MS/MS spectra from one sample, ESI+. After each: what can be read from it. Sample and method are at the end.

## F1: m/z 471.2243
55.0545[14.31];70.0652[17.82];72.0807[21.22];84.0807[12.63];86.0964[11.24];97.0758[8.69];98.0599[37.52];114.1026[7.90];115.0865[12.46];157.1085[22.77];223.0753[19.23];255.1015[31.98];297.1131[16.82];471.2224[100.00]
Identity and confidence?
Best ion formula, uncertain: C24H31N4O6+. This ion alone may not settle the call. Confidence 0.51. Retention time: 244 s.
Assigned peaks: 471.2224 precursor; 297.1131 C18H17O4+ (loss of C6H14N4O2); 255.1015 C16H15O3+; 223.0753 C15H11O2+; 157.1085 C6H13N4O+; 115.0865 C5H11N2O+; 114.1026 C5H12N3+; 98.0599 C5H8NO+; 97.0758 C5H9N2+; 86.0964 C5H12N+; 84.0807 C5H10N+; 72.0807 C4H10N+; 70.0652 C4H8N+; 55.0545 C4H7+

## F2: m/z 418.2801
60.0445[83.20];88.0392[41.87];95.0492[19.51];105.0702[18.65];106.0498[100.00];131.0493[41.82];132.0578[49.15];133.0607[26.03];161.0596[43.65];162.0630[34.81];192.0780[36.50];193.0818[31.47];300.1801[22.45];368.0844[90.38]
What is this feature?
Best ion formula, uncertain: C21H40NO7+. Class: Carboxylic acids and derivatives. Confidence 0.73. Retention time: 300 s.
Assigned peaks: 300.1801 C15H26NO5+ (loss of C6H14O2); 192.0780 C11H12O3+•; 161.0596 C10H9O2+; 132.0578 C9H8O+•; 131.0493 C9H7O+; 106.0498 C3H8NO3+; 105.0702 C8H9+; 95.0492 C6H7O+; 88.0392 C3H6NO2+; 60.0445 C2H6NO+

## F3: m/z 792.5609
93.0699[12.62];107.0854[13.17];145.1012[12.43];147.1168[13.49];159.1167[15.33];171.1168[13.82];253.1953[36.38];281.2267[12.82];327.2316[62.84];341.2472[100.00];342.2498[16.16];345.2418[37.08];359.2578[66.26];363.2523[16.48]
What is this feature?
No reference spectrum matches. Formula: undetermined. Fragments with one fitting formula: 171.1168 C13H15+, 159.1167 C12H15+, 147.1168 C11H15+, 145.1012 C11H13+, 107.0854 C8H11+, 93.0699 C7H9+. Retention time: 344 s.

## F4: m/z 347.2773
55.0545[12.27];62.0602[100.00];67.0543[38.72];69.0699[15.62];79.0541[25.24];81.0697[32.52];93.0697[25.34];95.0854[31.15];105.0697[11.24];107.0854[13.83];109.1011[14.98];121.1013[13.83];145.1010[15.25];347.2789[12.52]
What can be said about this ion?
Tentatively the lipid NAE 20:5 (C22H35NO2, [M+H]+). What was isolated is the M+1 isotope of that ion. Confidence 0.52. Retention time: 456 s.

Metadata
Organism or sample type: Mus musculus
Mass spectrometer: Q Exactive
Genotype: Baat knockout
Material: feces
Extract: 70% methanol
Study: BAAT knockout mouse metabolome
